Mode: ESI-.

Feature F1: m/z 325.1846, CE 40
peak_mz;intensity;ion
63.9489;6;
170.1970;7;
183.0118;41;C8H7O3S- (C10H22 lost)
201.8810;7;
301.7817;16;
325.1843;100;precursor
Best ion formula, uncertain: C18H29O3S-. Estimated probability 0.51. Observed at 133 s.
Possible structures for C18H30O3S [M-H]- (probability): 27% Dodecylbenzenesulfonic acid, CCCCCCCCCCCCc1ccc(S(=O)(=O)O)cc1; 73% not listed

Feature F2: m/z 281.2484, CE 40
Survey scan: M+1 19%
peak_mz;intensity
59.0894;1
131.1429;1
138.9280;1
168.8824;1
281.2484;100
Best ion formula, uncertain: C18H33O2-. This scan alone may not settle the call. Observed at 132 s.

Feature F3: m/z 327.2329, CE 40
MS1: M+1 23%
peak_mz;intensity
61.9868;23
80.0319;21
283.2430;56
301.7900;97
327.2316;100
Best ion formula, uncertain: C22H31O2-. This scan alone may not settle the call. Observed at 129 s.

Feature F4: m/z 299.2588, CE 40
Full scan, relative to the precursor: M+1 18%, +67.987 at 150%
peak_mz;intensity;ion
59.0126;11;
68.8845;9;
217.0031;23;
253.2532;48;C17H33O- (CH2O2 lost)
299.2587;100;precursor
Best ion formula, uncertain: C18H35O3-. Estimated probability 0.54. Observed at 125 s.

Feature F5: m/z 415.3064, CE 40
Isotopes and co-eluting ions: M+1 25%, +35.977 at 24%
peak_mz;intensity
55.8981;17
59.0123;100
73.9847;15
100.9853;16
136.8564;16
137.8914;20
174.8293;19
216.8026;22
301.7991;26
Best ion formula, uncertain: C23H43O6-. This scan alone may not settle the call. Some main peaks are unassigned, so the spectrum may be mixed. Observed at 128 s.

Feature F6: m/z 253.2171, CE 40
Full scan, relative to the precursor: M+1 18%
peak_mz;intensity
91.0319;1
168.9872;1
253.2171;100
Best ion formula, uncertain: C16H29O2-. This scan alone may not settle the call. Observed at 126 s.

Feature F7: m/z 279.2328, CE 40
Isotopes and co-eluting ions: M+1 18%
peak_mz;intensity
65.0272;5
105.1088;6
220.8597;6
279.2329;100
Best ion formula, uncertain: C18H31O2-. This scan alone may not settle the call. Observed at 135 s.

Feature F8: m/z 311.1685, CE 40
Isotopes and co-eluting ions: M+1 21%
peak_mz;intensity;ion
94.9011;6;
183.0110;43;C8H7O3S- (C9H20 lost)
301.7914;15;
311.1690;100;precursor
Likely formula C17H28O3S ([M-H]-, ion C17H27O3S-). This scan alone may not settle the call. Estimated probability 0.76. Observed at 134 s.
Possible structures for C17H28O3S [M-H]- (probability): 18% C11-LAS, CCCCCCC(CCCC)c1ccc(S(=O)(=O)O)cc1; 6% 4-undecylbenzenesulfonic acid, CCCCCCCCCCCc1ccc(S(=O)(=O)O)cc1; 6% 4-undecan-3-ylbenzenesulfonic acid, CCCCCCCCC(CC)c1ccc(S(=O)(=O)O)cc1; 70% not listed

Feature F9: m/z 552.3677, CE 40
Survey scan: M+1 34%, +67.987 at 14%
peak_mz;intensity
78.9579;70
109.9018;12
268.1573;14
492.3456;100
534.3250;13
Composition C27H55NO8P-; not identified further. Observed at 128 s.

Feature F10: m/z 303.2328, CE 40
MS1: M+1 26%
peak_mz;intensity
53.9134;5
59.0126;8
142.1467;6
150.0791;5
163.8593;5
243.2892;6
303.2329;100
Best ion formula, uncertain: C20H31O2-. This scan alone may not settle the call. Observed at 126 s.

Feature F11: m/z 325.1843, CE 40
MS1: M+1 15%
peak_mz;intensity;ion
183.0113;33;C8H7O3S- (C10H22 lost)
301.7952;10;
325.1842;100;precursor
[M-H]- of C18H30O3S; a weak lead is 4-dodecan-3-ylbenzenesulfonic acid, CCCCCCCCCC(CC)c1ccc(S(=O)(=O)O)cc1 or something close to it. Estimated probability 0.51. Observed at 129 s.
Possible structures for C18H30O3S [M-H]- (probability): 28% 4-dodecan-3-ylbenzenesulfonic acid, CCCCCCCCCC(CC)c1ccc(S(=O)(=O)O)cc1; 9% Dodecylbenzenesulfonic acid, CCCCCCCCCCCCc1ccc(S(=O)(=O)O)cc1; 7% 4-dodecan-4-ylbenzenesulfonic acid, CCCCCCCCC(CCC)c1ccc(S(=O)(=O)O)cc1; 6% 4-dodecan-6-ylbenzenesulfonic acid, CCCCCCC(CCCCC)c1ccc(S(=O)(=O)O)cc1; 6% 4-dodecan-5-ylbenzenesulfonic acid, CCCCCCCC(CCCC)c1ccc(S(=O)(=O)O)cc1; 44% not listed

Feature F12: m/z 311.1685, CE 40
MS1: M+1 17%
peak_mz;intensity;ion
80.0014;6;
97.0521;5;
141.0942;5;
183.0115;41;C8H7O3S- (C9H20 lost)
184.0196;6;C8H8O3S-•
196.1268;6;
229.8531;6;
247.1168;6;C15H19OS- (C2H8O2 lost)
301.8048;10;
311.1684;100;precursor
Likely formula C17H28O3S ([M-H]-, ion C17H27O3S-). Likely class: Benzene and substituted derivatives. This scan alone may not settle the call. Estimated probability 0.93. Observed at 130 s.
Possible structures for C17H28O3S [M-H]- (probability): 12% 4-undecan-3-ylbenzenesulfonic acid, CCCCCCCCC(CC)c1ccc(S(=O)(=O)O)cc1; 10% 4-undecan-6-ylbenzenesulfonic acid, CCCCCC(CCCCC)c1ccc(S(=O)(=O)O)cc1; 6% C11-LAS, CCCCCCC(CCCC)c1ccc(S(=O)(=O)O)cc1; 6% 4-undecan-2-ylbenzenesulfonic acid, CCCCCCCCCC(C)c1ccc(S(=O)(=O)O)cc1; 66% not listed

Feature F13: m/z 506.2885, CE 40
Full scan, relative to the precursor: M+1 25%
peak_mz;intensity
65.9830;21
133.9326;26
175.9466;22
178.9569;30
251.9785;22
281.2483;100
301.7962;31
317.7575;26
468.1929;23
Composition C24H45NO8P-; not identified further. This scan alone may not settle the call. Some main peaks are unassigned, so the spectrum may be mixed. Observed at 124 s.

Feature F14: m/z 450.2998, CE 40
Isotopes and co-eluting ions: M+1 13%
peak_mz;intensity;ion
65.9462;12;
78.9580;83;O3P-
124.0152;14;
140.0108;19;C2H7NO4P-
141.0530;12;
196.0359;13;
253.2540;22;C17H33O- (C5H12NO5P lost)
301.7943;23;
315.3194;12;
344.1310;13;
450.2983;100;precursor
Likely formula C22H46NO6P ([M-H]-, ion C22H45NO6P-). Estimated probability 0.92. Observed at 133 s.

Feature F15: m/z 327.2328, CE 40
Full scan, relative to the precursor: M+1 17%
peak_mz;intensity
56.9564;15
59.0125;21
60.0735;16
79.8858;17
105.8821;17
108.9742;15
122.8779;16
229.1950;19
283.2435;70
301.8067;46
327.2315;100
Composition C22H31O2-; not identified further. This scan alone may not settle the call. Observed at 125 s.

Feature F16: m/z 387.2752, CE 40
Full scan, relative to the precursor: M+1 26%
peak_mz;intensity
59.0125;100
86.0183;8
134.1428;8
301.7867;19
Best ion formula, uncertain: C21H39O6-. This scan alone may not settle the call. Observed at 131 s.

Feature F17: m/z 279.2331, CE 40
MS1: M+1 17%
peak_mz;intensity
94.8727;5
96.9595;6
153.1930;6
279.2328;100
Best ion formula, uncertain: C18H31O2-. Observed at 122 s.

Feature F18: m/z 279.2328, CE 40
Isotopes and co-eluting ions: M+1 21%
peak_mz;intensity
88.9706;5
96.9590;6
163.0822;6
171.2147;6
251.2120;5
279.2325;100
Best ion formula, uncertain: C18H31O2-. This scan alone may not settle the call. Observed at 127 s.

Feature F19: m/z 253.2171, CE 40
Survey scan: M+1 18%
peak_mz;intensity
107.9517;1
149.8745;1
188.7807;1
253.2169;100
Best ion formula, uncertain: C16H29O2-. This scan alone may not settle the call. Observed at 134 s.

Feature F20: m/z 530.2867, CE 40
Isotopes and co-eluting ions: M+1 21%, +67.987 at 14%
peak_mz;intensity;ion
78.9579;73;
86.9870;28;
140.0110;34;
174.0250;32;
196.0366;45;C9H8O5-•
206.0481;30;
301.7837;59;
361.9757;28;
462.2982;100;C23H45NO6P- (CHNaO2 lost)
Best ion formula, uncertain: C24H46NNaO8P-. This ion alone may not settle the call. Estimated probability 0.54. Observed at 126 s.

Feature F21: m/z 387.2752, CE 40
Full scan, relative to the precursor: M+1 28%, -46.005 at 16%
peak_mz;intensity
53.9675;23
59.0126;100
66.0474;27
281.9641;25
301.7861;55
Best ion formula, uncertain: C21H39O6-. This scan alone may not settle the call. Observed at 127 s.

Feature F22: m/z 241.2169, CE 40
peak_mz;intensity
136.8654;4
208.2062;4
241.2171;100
Best ion formula, uncertain: C15H29O2-. This scan alone may not settle the call. Observed at 132 s.

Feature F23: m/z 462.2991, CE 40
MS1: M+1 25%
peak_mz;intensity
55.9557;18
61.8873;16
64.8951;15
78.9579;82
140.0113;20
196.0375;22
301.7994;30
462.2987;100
Composition C23H45NO6P-; not identified further. This scan alone may not settle the call. Observed at 133 s.

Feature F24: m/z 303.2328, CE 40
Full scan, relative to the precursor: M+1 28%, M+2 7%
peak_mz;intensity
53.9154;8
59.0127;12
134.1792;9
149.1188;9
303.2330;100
Composition C20H31O2-; not identified further. This scan alone may not settle the call. Observed at 122 s.

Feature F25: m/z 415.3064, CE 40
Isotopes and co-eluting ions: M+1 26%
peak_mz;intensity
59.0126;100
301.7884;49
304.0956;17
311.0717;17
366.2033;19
Best ion formula, uncertain: C23H43O6-. This scan alone may not settle the call. Some main peaks are unassigned, so the spectrum may be mixed. Observed at 132 s.

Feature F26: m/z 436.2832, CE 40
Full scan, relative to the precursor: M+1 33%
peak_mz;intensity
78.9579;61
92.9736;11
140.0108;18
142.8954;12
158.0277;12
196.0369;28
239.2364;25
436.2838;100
Composition C21H43NO6P-; not identified further. This scan alone may not settle the call. Observed at 121 s.

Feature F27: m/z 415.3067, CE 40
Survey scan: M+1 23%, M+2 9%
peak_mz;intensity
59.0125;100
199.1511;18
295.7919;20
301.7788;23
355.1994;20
Best ion formula, uncertain: C23H43O6-. This scan alone may not settle the call. Observed at 123 s.

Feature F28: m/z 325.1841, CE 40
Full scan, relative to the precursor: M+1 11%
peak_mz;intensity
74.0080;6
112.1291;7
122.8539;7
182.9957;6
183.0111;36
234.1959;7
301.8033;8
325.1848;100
Composition C18H29O3S-; not identified further. This scan alone may not settle the call. Observed at 124 s.

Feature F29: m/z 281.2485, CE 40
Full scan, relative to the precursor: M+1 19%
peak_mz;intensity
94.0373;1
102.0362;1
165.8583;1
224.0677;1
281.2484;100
Best ion formula, uncertain: C18H33O2-. This scan alone may not settle the call. Observed at 124 s.

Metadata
Organism: Homo sapiens; Rickettsia parkeri
Acquired on: Thermo Q Exactive HF hybrid Orbitrap
Run details: material: A549 cells; strain: A549; treatment: Rickettsia parkeri infection; time: 4 days
Project: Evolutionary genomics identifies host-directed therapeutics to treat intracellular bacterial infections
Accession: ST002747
